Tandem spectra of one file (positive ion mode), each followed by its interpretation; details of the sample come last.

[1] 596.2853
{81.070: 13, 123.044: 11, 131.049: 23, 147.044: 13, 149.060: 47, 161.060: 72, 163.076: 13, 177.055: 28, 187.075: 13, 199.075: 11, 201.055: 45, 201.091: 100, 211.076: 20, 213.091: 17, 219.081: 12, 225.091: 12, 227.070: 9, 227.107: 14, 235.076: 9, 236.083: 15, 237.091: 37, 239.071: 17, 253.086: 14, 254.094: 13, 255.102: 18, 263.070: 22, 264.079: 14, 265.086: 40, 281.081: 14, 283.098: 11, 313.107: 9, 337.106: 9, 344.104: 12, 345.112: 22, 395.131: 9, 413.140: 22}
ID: Small ions: 123.044 C7H7O2+, 81.070 C6H9+. Retention 701 s.

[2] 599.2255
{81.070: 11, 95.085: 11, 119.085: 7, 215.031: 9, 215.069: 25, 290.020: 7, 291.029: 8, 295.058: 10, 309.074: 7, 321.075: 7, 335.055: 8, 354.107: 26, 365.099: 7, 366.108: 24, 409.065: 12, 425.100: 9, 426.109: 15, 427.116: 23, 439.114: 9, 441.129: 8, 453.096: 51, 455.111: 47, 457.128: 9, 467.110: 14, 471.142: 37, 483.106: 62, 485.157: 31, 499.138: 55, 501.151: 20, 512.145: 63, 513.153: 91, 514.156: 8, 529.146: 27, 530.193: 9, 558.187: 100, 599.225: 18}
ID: Small ions: 119.085 C9H11+, 95.085 C7H11+, 81.070 C6H9+. Retention 695 s.

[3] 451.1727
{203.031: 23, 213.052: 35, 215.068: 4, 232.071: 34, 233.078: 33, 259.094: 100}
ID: Formula candidates: C24H28NaO7+, score 0.69. If right, neutral C24H28O7, [M+Na]+. Under C24H28NaO7+: fragment formulas: 259.094 C13H16NaO4+, 233.078 C11H14NaO4+, 213.052 C11H10NaO3+, 203.031 C9H8NaO4+. Retention 672 s.

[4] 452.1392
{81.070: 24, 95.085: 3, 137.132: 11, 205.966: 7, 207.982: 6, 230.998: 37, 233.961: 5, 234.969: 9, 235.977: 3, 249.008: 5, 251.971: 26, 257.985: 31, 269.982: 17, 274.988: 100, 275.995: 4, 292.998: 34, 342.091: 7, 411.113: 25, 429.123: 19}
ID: Small ions: 137.132 C10H17+, 81.070 C6H9+. Retention 701 s.

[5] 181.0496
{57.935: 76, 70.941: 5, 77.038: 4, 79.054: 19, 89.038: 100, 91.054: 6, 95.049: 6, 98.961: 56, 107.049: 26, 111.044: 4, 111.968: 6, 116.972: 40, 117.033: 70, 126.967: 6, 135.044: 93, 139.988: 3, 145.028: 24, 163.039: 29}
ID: [M+H]+ of C9H8O4; best candidate, uncertain: Caffeic acid, O=C(O)C=Cc1ccc(O)c(O)c1. Likely class: Cinnamic acids and derivatives. Estimated probability 0.53. Retention 702 s.
Possible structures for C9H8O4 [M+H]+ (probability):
- Caffeic acid, O=C(O)C=Cc1ccc(O)c(O)c1: 0.53
- not listed: 0.47
Peaks:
- 79.054: C6H7+ loss of C3H2O4
- 89.038: C7H5+ loss of C2H4O4
- 91.054: C7H7+ loss of C2H2O4
- 95.049: C6H7O+ loss of C3H2O3
- 107.049: C7H7O+ loss of C2H2O3
- 111.044: C6H7O2+ loss of C3H2O2
- 117.033: C8H5O+ loss of CH2O2 + H2O
- 135.044: C8H7O2+ loss of CH2O2
- 145.028: C9H5O2+ loss of 2 H2O
- 163.039: C9H7O3+ loss of H2O

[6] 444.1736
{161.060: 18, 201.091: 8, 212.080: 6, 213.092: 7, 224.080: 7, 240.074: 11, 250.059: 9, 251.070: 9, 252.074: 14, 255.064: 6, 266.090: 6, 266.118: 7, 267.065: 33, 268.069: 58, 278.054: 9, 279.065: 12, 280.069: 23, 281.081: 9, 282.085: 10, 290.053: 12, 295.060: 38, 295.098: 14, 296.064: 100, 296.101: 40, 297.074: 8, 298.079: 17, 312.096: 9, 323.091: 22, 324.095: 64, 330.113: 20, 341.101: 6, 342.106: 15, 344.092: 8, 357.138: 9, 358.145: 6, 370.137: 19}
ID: Tentative composition C24H27O8+. What was isolated is the M+1 isotope of that ion. Retention 677 s.

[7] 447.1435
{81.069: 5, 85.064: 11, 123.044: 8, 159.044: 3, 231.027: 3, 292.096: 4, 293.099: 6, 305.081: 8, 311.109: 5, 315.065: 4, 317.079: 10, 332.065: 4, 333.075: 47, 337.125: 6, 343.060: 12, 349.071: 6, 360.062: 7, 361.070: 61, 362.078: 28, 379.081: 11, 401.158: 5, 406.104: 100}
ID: Tentative composition C26H23O7+. Estimated probability 0.83. Retention 670 s.
Peaks:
- 81.069: C6H9+
- 85.064: C5H9O+
- 123.044: C7H7O2+
- 305.081: C19H13O4+ loss of C7H10O3
- 315.065: C20H11O4+ loss of C6H12O3
- 317.079: C20H13O4+ loss of C6H10O3
- 333.075: C20H13O5+ loss of C6H10O2
- 343.060: C21H11O5+ loss of C5H12O2
- 361.070: C21H13O6+ loss of C5H10O
- 362.078: C21H14O6+•
- 379.081: C21H15O7+ loss of C5H8
- 406.104: C23H18O7+•

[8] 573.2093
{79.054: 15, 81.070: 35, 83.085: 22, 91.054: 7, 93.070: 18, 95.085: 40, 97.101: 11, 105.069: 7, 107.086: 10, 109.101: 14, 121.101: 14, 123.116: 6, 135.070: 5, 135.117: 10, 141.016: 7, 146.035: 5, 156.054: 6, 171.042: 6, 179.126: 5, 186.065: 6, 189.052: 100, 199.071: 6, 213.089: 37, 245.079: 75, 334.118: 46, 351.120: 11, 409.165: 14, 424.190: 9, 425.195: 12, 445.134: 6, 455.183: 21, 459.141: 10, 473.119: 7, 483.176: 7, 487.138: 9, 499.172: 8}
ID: Small ions: 135.117 C10H15+, 123.116 C9H15+, 121.101 C9H13+, 109.101 C8H13+, 107.086 C8H11+, 105.069 C8H9+, 97.101 C7H13+, 95.085 C7H11+, 93.070 C7H9+, 91.054 C7H7+, 83.085 C6H11+, 81.070 C6H9+, 79.054 C6H7+. Retention 702 s.

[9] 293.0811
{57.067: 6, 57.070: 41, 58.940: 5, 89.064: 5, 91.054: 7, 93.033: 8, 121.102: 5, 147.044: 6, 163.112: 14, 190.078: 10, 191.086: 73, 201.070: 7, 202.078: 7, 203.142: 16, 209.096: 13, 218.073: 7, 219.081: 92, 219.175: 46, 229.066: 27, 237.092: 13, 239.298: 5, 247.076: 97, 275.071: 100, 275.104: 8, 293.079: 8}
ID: C18H13O4+; most likely C18H12O4 as [M+H]+. No structure assigned. Estimated probability 0.72. Retention 674 s.
Peaks:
- 91.054: C7H7+
- 93.033: C6H5O+
- 147.044: C9H7O2+ loss of C9H6O2
- 190.078: C15H10+•
- 191.086: C15H11+ loss of C3H2O4
- 201.070: C16H9+ loss of C2H4O4
- 209.096: C15H13O+ loss of C3O3
- 219.081: C16H11O+ loss of C2H2O3
- 247.076: C17H11O2+ loss of CH2O2
- 293.079: precursor

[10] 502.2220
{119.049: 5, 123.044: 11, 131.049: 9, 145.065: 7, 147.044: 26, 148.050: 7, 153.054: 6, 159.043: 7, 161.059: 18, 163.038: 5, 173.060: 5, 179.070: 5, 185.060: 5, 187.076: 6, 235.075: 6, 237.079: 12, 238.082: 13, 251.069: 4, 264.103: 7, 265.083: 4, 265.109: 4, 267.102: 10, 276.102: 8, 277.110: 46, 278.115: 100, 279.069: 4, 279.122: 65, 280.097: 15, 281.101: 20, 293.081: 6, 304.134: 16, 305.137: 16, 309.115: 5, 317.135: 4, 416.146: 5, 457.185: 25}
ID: Small ions: 153.054 C8H9O3+, 123.044 C7H7O2+. Formula candidates: C22H36N3O8S+, score 0.17. Retention 683 s.

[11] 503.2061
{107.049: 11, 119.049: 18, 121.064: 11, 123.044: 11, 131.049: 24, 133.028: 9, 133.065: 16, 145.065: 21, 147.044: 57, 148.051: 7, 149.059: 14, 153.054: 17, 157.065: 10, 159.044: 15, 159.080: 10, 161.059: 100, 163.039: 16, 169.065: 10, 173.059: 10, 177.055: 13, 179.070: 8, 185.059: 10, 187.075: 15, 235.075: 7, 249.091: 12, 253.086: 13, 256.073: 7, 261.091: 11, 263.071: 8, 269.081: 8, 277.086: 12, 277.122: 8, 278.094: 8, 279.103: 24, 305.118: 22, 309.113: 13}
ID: Small ions: 153.054 C8H9O3+, 123.044 C7H7O2+, 121.064 C8H9O+, 107.049 C7H7O+. Formula candidates: C25H36NaO7S+, score 0.10. Retention 668 s.

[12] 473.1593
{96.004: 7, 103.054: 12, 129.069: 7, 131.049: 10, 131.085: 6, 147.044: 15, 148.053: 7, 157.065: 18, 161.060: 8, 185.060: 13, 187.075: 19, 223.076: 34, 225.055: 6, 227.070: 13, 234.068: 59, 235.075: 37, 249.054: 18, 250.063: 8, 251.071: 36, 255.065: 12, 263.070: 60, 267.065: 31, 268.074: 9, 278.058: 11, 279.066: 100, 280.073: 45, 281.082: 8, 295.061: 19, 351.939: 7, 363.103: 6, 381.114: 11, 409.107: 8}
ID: Tentative composition C28H25O7+. Estimated probability 0.58. Retention 676 s.
Possible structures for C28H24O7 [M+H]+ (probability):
- COc1c2c(c(C(=O)c3ccccc3)c3oc(=O)cc(-c4ccccc4)c13)OC(C(C)(C)O)C2O: 0.20
- COc1cc2c(cc1C)C(=O)c1ccc(CCOC(=O)C=Cc3ccc(O)cc3)c(OC)c1C2=O (in silico): 0.04
- not listed: 0.76
Peaks:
- 103.054: C8H7+
- 129.069: C10H9+
- 131.049: C9H7O+
- 131.085: C10H11+
- 147.044: C9H7O2+
- 157.065: C11H9O+
- 185.060: C12H9O2+
- 187.075: C12H11O2+
- 225.055: C14H9O3+
- 227.070: C14H11O3+
- 234.068: C16H10O2+•
- 235.075: C16H11O2+
- 249.054: C16H9O3+
- 251.071: C16H11O3+
- 255.065: C15H11O4+
- 263.070: C17H11O3+
- 267.065: C16H11O4+
- 278.058: C17H10O4+•
- 280.073: C17H12O4+•
- 409.107: C26H17O5+ loss of C2H8O2

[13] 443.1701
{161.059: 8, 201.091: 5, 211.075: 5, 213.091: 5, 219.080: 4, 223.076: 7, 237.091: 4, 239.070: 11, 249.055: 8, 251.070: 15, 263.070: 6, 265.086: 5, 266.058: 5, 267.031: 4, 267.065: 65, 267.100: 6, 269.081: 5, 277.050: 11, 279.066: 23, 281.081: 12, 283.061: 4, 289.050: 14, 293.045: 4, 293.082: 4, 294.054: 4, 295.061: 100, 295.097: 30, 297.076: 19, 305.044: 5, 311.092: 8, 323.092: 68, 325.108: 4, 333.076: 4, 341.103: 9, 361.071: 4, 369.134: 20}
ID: Tentative composition C24H27O8+. Retention 677 s.

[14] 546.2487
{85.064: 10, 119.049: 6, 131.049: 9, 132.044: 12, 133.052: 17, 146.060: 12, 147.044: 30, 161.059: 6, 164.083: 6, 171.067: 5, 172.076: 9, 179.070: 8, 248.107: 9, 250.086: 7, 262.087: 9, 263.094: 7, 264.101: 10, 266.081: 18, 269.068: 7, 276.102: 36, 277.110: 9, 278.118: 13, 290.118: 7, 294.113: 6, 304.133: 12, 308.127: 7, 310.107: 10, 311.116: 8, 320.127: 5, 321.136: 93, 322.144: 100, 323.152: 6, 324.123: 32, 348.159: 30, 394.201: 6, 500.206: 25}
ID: Losses from the precursor: C2H6O to 500.206. Formula candidates: C32H36NO7+, score 0.76. If right, neutral C32H35NO7, [M+H]+. Under C32H36NO7+: peaks explained: 500.206 C30H30NO6+, 394.201 C24H28NO4+, 348.159 C22H22NO3+, 324.123 C19H18NO4+, 322.144 C20H20NO3+, 320.127 C20H18NO3+, 310.107 C18H16NO4+, 308.127 C19H18NO3+, 304.133 C20H18NO2+, 278.118 C18H16NO2+, 276.102 C18H14NO2+, 266.081 C16H12NO3+, 264.101 C17H14NO2+, 262.087 C17H12NO2+, 250.086 C16H12NO2+, 248.107 C17H14NO+, 179.070 C10H11O3+, 172.076 C11H10NO+, 161.059 C10H9O2+, 147.044 C9H7O2+, 146.060 C9H8NO+, 132.044 C8H6NO+, 131.049 C9H7O+, 119.049 C8H7O+, 85.064 C5H9O+. Retention 684 s.

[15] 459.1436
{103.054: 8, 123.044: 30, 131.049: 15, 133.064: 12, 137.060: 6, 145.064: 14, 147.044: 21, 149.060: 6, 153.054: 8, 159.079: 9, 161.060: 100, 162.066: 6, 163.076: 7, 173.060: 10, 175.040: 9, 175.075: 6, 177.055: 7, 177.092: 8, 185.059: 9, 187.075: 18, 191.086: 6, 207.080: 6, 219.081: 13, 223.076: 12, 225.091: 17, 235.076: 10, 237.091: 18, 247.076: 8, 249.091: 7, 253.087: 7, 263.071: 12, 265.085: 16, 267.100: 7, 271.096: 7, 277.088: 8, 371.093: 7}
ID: C27H23O7+; most likely C27H22O7 as [M+H]+. No structure assigned. Estimated probability 0.76. Retention 667 s.
Peaks:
- 103.054: C8H7+
- 123.044: C7H7O2+
- 131.049: C9H7O+
- 133.064: C9H9O+
- 137.060: C8H9O2+
- 145.064: C10H9O+
- 147.044: C9H7O2+
- 149.060: C9H9O2+
- 153.054: C8H9O3+
- 159.079: C11H11O+
- 161.060: C10H9O2+
- 163.076: C10H11O2+
- 173.060: C11H9O2+
- 175.075: C11H11O2+
- 177.055: C10H9O3+
- 185.059: C12H9O2+
- 187.075: C12H11O2+
- 191.086: C15H11+
- 207.080: C15H11O+
- 225.091: C15H13O2+
- 235.076: C16H11O2+
- 237.091: C16H13O2+
- 247.076: C17H11O2+
- 249.091: C17H13O2+
- 263.071: C17H11O3+ loss of C10H12O4
- 265.085: C17H13O3+ loss of C10H10O4
- 271.096: C16H15O4+ loss of C11H8O3

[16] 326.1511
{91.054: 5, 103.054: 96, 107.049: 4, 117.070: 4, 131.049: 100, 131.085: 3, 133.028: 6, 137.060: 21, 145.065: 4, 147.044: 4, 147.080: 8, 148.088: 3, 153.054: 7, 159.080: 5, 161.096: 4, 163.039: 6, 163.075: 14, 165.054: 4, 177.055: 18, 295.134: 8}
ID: Probably not a sample metabolite as such: calcium adduct ion, CaC14H26N2O4+. Estimated probability 0.52. Retention 689 s.

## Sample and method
Source: Piper
Mass spectrometer: Orbitrap ID-X
Preparation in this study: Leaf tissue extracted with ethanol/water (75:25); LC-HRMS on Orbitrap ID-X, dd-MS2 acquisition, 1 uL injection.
Sample: material: leaf; method: LC-HRMS Orbitrap ID-X, dd-MS2, 1 uL injection; extract: ethanol/water 75:25
Data set: Piper Plants LC-HRMS Screening
